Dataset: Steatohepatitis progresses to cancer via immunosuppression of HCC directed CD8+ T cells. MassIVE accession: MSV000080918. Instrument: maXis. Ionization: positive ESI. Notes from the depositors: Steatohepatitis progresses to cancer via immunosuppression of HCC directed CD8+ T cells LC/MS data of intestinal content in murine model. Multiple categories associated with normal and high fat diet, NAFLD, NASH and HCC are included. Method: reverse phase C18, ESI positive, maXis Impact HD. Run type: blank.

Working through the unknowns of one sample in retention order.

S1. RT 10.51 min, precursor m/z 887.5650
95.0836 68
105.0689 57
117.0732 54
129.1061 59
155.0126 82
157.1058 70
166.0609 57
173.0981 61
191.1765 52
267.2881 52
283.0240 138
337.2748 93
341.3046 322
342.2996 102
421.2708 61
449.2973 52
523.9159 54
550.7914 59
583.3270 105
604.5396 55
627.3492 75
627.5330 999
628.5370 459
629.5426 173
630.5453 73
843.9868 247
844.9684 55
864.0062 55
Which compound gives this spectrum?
Probably PI 38:4, C47H83O13P, as [M+H]+. Confidence 0.77.
Peak formulas, by exact mass: 627.3492 = C29H56O12P+ | 341.3046 = C21H41O3+ | 337.2748 = C21H37O3+ | 105.0689 = C8H9+

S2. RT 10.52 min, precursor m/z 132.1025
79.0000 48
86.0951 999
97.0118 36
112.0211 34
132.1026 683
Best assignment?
[M+H]+ of C6H13NO2; a weak lead is Leucine, CC(C)CC(N)C(=O)O or something close to it. Likely class: Carboxylic acids and derivatives. A better scan would help confirm this. Confidence 0.56.
Possible structures for C6H13NO2 [M+H]+ (probability): Leucine, CC(C)CC(N)C(=O)O: 56% | Isoleucine, CCC(C)C(N)C(=O)O: 8% | other: 36%
Peak formulas, by exact mass: 132.1026 = C6H14NO2+ precursor | 86.0951 = C5H12N+ loss of CH2O2

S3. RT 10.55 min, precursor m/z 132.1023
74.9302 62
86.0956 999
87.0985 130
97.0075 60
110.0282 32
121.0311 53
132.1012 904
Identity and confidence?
[M+H]+ of C6H13NO2; a weak lead is Leucine, CC(C)CC(N)C(=O)O or something close to it. Likely class: Carboxylic acids and derivatives. A better scan would help confirm this. Confidence 0.56.
Possible structures for C6H13NO2 [M+H]+ (probability): Leucine, CC(C)CC(N)C(=O)O: 56% | Isoleucine, CCC(C)C(N)C(=O)O: 8% | other: 36%
Peak formulas, by exact mass: 132.1012 = C6H14NO2+ precursor | 86.0956 = C5H12N+ loss of CH2O2

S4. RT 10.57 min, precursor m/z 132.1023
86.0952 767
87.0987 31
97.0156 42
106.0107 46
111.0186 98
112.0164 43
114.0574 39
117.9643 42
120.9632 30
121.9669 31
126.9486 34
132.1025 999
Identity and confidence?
Likely formula C6H13NO2 ([M+H]+, ion C6H14NO2+). Likely class: Carboxylic acids and derivatives. A better scan would help confirm this. Confidence 0.93.
Possible structures for C6H13NO2 [M+H]+ (probability): Leucine, CC(C)CC(N)C(=O)O: 45% | Isoleucine, CCC(C)C(N)C(=O)O: 9% | other: 46%
Peak formulas, by exact mass: 132.1025 = C6H14NO2+ precursor | 86.0952 = C5H12N+ loss of CH2O2

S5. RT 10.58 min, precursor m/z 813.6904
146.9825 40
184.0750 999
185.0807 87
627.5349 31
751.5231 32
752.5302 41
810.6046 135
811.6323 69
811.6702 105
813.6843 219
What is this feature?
Likely formula C47H93N2O6P ([M+H]+, ion C47H94N2O6P+). A better scan would help confirm this. Confidence 0.80.
Peak formulas, by exact mass: 813.6843 = C47H94N2O6P+ precursor | 146.9825 = C4H4O4P+

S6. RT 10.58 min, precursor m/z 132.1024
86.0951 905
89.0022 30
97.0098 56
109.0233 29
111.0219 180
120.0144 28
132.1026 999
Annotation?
[M+H]+ of C6H13NO2; a weak lead is Leucine, CC(C)CC(N)C(=O)O or something close to it. Likely class: Carboxylic acids and derivatives. A better scan would help confirm this. Confidence 0.53.
Possible structures for C6H13NO2 [M+H]+ (probability): Leucine, CC(C)CC(N)C(=O)O: 53% | Isoleucine, CCC(C)C(N)C(=O)O: 8% | other: 39%
Peak formulas, by exact mass: 132.1026 = C6H14NO2+ precursor | 86.0951 = C5H12N+ loss of CH2O2

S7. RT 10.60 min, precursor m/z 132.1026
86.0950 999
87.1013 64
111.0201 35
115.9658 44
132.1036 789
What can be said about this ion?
Formula candidates: C6H14NO2+ (56% of fragment height).

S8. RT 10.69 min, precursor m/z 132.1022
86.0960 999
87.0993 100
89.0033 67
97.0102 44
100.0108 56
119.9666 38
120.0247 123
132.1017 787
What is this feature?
[M+H]+ of C6H13NO2; a weak lead is Leucine, CC(C)CC(N)C(=O)O or something close to it. Likely class: Carboxylic acids and derivatives. A better scan would help confirm this. Confidence 0.51.
Possible structures for C6H13NO2 [M+H]+ (probability): Leucine, CC(C)CC(N)C(=O)O: 51% | Isoleucine, CCC(C)C(N)C(=O)O: 8% | other: 41%
Peak formulas, by exact mass: 132.1017 = C6H14NO2+ precursor | 86.0960 = C5H12N+ loss of CH2O2

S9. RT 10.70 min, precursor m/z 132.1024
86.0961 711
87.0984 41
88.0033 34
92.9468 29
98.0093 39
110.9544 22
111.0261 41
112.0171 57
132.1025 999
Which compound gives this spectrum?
Likely formula C6H13NO2 ([M+H]+, ion C6H14NO2+). Likely class: Carboxylic acids and derivatives. A better scan would help confirm this. Confidence 0.80.
Possible structures for C6H13NO2 [M+H]+ (probability): Leucine, CC(C)CC(N)C(=O)O: 31% | other: 69%
Peak formulas, by exact mass: 132.1025 = C6H14NO2+ precursor | 86.0961 = C5H12N+ loss of CH2O2

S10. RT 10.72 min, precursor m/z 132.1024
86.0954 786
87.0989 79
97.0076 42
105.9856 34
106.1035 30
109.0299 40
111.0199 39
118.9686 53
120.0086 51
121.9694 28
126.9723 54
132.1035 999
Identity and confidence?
Small ions: 86.0954 C5H12N+. Possible markers: 86.0954 (leucine or isoleucine immonium). Formula candidates: C6H14NO2+ (30% of fragment height).

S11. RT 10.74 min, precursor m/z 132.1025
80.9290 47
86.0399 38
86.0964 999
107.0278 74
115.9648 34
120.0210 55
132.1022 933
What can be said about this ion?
[M+H]+ of C6H13NO2; a weak lead is Leucine, CC(C)CC(N)C(=O)O or something close to it. Likely class: Carboxylic acids and derivatives. Confidence 0.62.
Possible structures for C6H13NO2 [M+H]+ (probability): Leucine, CC(C)CC(N)C(=O)O: 62% | Isoleucine, CCC(C)C(N)C(=O)O: 6% | other: 32%
Peak formulas, by exact mass: 132.1022 = C6H14NO2+ precursor | 86.0964 = C5H12N+ loss of CH2O2

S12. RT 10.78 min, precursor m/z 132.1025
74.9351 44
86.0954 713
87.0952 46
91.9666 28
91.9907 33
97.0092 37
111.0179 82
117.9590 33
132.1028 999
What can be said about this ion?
Likely formula C6H13NO2 ([M+H]+, ion C6H14NO2+). Likely class: Carboxylic acids and derivatives. A better scan would help confirm this. Confidence 0.87.
Possible structures for C6H13NO2 [M+H]+ (probability): Isoleucine, CCC(C)C(N)C(=O)O: 27% | Leucine, CC(C)CC(N)C(=O)O: 5% | other: 68%
Peak formulas, by exact mass: 132.1028 = C6H14NO2+ precursor | 86.0954 = C5H12N+ loss of CH2O2

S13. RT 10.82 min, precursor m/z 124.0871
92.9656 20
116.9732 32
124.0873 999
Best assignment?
Tentative composition C6H10N3+. A better scan would help confirm this.

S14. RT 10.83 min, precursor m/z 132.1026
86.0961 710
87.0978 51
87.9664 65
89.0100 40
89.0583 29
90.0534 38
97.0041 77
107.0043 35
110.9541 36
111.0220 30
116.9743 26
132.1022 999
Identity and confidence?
Likely formula C6H13NO2 ([M+H]+, ion C6H14NO2+). A better scan would help confirm this. Confidence 0.89.
Possible structures for C6H13NO2 [M+H]+ (probability): Isoleucine, CCC(C)C(N)C(=O)O: 23% | Leucine, CC(C)CC(N)C(=O)O: 4% | other: 73%
Peak formulas, by exact mass: 132.1022 = C6H14NO2+ precursor | 90.0534 = C3H8NO2+ loss of C3H6 | 89.0583 = C4H9O2+ loss of C2H5N | 86.0961 = C5H12N+ loss of CH2O2

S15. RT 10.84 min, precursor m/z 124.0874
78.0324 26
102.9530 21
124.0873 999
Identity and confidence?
Likely formula C6H9N3 ([M+H]+, ion C6H10N3+). A better scan would help confirm this. Confidence 0.80.
Possible structures for C6H9N3 [M+H]+ (probability): 2-amino-4,6-dimethylpyrimidine, Cc1cc(C)nc(N)n1: 28% | 2,5-dimethylpyrimidin-4-amine, Cc1ncc(C)c(N)n1: 10% | benzene-1,3,5-triamine, Nc1cc(N)cc(N)c1: 7% | other: 55%
Peak formulas, by exact mass: 124.0873 = C6H10N3+ precursor | 78.0324 = C5H4N+ loss of CH6N2

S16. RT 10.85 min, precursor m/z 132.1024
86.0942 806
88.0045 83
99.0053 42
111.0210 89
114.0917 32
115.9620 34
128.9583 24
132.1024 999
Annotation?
Ion formula C6H14NO2+; adduct and structure open. A better scan would help confirm this.

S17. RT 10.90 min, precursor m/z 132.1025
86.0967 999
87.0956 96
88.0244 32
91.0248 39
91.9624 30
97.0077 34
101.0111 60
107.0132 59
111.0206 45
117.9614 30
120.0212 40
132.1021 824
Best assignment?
[M+H]+ of C6H13NO2; a weak lead is Leucine, CC(C)CC(N)C(=O)O or something close to it. Likely class: Carboxylic acids and derivatives. A better scan would help confirm this. Confidence 0.67.
Possible structures for C6H13NO2 [M+H]+ (probability): Leucine, CC(C)CC(N)C(=O)O: 67% | Isoleucine, CCC(C)C(N)C(=O)O: 4% | other: 29%
Peak formulas, by exact mass: 132.1021 = C6H14NO2+ precursor | 86.0967 = C5H12N+ loss of CH2O2

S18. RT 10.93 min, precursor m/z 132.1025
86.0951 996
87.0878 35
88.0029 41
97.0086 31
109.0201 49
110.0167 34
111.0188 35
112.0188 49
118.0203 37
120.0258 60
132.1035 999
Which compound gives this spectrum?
Small ions: 86.0951 C5H12N+. Possible markers: 86.0951 (leucine or isoleucine immonium). Formula candidates: C6H14NO2+ (28% of fragment height).

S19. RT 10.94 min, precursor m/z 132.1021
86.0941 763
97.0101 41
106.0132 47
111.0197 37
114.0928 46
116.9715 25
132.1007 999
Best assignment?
Ion formula C6H14NO2+; adduct and structure open. A better scan would help confirm this.
